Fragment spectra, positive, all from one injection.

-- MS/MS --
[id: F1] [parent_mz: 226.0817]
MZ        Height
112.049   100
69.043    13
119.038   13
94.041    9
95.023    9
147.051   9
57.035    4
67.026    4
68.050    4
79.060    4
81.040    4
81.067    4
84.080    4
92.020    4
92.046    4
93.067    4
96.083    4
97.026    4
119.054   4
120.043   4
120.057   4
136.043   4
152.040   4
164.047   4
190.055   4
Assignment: Tentative composition C9H12N3O4+. Retention 180 s.

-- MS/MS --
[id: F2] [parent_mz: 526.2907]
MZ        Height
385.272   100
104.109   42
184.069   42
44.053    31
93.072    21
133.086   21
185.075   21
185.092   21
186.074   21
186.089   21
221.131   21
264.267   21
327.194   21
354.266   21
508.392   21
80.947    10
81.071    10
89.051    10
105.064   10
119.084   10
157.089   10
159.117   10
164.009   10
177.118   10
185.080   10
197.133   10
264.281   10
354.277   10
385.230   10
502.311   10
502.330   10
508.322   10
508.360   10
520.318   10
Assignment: Tentative composition C27H45NO7P+. The spectrum may be mixed. Retention 182 s.

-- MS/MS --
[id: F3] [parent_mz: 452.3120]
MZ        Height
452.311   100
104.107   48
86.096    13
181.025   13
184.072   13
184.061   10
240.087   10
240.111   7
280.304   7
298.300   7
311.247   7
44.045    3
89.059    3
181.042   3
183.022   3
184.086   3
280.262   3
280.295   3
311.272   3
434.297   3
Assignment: Tentatively the lipid LPC O-14:1 (C22H46NO6P, [M+H]+). A better scan would help confirm this. Retention 182 s.
Annotated peaks: 86.096 C5H12N+; 104.107 C5H14NO+; 181.025 C5H10O5P+; 184.072 C5H15NO4P+; 280.262 C18H34NO+; 452.311 C22H47NO6P+ precursor

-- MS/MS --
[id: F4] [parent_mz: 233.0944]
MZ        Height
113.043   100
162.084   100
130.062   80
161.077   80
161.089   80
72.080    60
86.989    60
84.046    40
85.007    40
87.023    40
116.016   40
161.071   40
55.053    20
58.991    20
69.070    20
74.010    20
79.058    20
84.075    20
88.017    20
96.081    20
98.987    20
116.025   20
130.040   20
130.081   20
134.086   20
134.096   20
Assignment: Ion C9H17N2O3S+, likely [M+H]+ of C9H16N2O3S; structure open. A better scan would help confirm this. Retention 181 s.
Annotated peaks: 55.053 C4H7+; 69.070 C5H9+; 72.080 C4H10N+; 84.046 C4H6NO+; 86.989 C3H3OS+; 96.081 C6H10N+; 113.043 C6H9S+; 116.016 C4H6NOS+; 134.096 C9H12N+ (H5NO3S lost); 161.071 C9H9N2O+ (H8O2S lost)
Candidates for C9H16N2O3S [M+H]+, with the chance of each: CCCC1NC(C(=O)NCC(=O)O)CS1 (in silico) (0.09); CC(C)C1NC(C(=O)NCC(=O)O)CS1 (in silico) (0.03); not listed (0.88)

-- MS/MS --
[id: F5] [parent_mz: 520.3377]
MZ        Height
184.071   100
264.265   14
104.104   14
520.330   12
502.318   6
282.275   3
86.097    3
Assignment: Tentative composition C26H51NO7P+. A better scan would help confirm this. Retention 182 s.

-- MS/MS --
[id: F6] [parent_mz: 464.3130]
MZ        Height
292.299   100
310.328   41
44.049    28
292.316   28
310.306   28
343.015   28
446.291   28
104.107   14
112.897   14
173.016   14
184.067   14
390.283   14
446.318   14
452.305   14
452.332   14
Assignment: Tentative composition C23H47NO6P+. Retention 182 s.

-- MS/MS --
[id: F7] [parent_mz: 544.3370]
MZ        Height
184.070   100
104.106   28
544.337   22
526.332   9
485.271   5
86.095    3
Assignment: Ion formula C28H51NO7P+; adduct and structure open. A better scan would help confirm this. Retention 180 s.

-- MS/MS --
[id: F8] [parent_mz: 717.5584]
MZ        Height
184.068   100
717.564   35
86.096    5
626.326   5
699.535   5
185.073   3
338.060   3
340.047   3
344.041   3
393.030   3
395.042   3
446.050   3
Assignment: Tentative composition C39H78N2O7P+. Retention 180 s.

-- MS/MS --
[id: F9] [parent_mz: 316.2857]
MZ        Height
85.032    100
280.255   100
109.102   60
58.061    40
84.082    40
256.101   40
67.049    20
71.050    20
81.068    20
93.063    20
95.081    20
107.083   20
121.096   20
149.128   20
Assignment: Ion formula C18H38NO3+; adduct and structure open. A better scan would help confirm this. Much of the strong signal is not assigned to this ion. The spectrum may be mixed. Retention 181 s.

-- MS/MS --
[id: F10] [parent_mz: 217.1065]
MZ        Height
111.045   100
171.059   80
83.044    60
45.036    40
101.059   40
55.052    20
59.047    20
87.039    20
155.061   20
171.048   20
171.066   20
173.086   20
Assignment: Tentative composition C10H17O5+. A better scan would help confirm this. Much of the strong signal is not assigned to this ion. Retention 181 s.

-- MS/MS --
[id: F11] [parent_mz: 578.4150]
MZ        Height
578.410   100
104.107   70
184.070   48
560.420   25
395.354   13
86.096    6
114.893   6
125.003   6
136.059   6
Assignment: By mass alone: 104.107 C5H14NO+, 86.096 C5H12N+. Often a marker: 104.107 (choline); isomers are possible. No formula scored well. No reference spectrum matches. Retention 181 s.

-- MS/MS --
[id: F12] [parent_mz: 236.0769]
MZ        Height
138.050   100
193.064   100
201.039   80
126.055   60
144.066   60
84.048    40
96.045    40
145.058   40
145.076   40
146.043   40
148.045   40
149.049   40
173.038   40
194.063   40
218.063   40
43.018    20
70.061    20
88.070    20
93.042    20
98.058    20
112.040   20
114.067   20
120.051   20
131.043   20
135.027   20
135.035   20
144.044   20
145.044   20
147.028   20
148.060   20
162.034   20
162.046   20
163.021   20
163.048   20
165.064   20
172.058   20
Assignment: Tentative composition C9H10N5O3+. This spectrum alone may not be enough to confirm it. Retention 181 s.

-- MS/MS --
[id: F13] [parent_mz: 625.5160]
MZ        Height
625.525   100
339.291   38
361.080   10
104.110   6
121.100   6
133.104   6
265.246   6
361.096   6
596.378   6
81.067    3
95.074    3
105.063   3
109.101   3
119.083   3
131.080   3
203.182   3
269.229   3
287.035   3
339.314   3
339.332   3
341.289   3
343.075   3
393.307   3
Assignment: Tentative composition C41H69O4+. A better scan would help confirm this. Retention 182 s.
Annotated peaks: 109.101 C8H13+; 121.100 C9H13+; 339.291 C21H39O3+; 625.525 C41H69O4+ precursor

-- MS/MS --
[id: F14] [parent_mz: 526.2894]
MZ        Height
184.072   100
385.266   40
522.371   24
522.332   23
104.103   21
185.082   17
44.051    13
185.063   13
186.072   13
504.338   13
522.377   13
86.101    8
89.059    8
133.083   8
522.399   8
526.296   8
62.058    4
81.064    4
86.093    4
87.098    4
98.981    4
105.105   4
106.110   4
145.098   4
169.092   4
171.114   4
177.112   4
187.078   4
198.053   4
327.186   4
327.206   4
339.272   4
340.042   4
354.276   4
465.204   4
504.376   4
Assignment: Tentative composition C27H45NO7P+. A better scan would help confirm this. The spectrum may be mixed. Retention 181 s.
Annotated peaks: 62.058 C2H8NO+; 184.072 C5H15NO4P+; 185.082 C9H13O4+; 327.206 C18H32O3P+; 526.296 C27H45NO7P+ precursor

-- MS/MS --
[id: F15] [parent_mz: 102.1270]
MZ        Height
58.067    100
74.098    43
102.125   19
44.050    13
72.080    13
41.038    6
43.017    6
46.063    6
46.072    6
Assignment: Tentatively Triethylamine, CCN(CC)CC (C6H15N, [M+H]+). Class: Organonitrogen compounds. Retention 180 s.
Annotated peaks: 41.038 C3H5+ (C3H11N lost); 44.050 C2H6N+ (C4H10 lost); 58.067 C3H8N+ (C3H8 lost); 72.080 C4H10N+ (C2H6 lost); 74.098 C4H12N+ (C2H4 lost)
Candidates for C6H15N [M+H]+, with the chance of each: Triethylamine, CCN(CC)CC (0.61); not listed (0.39)

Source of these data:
Source: Homo sapiens
Instrument: ABI Sciex 6600 TripleTOF
Study design: Untargeted metabolomics of wild-type and circLARP2-deficient (CRISPR knockout) PLC hepatocellular carcinoma cells. The study asks how loss of this circular RNA changes cellular metabolism and lipid content.
Genotype: circLARP2 knockout
Material: Cultured cells
Strain: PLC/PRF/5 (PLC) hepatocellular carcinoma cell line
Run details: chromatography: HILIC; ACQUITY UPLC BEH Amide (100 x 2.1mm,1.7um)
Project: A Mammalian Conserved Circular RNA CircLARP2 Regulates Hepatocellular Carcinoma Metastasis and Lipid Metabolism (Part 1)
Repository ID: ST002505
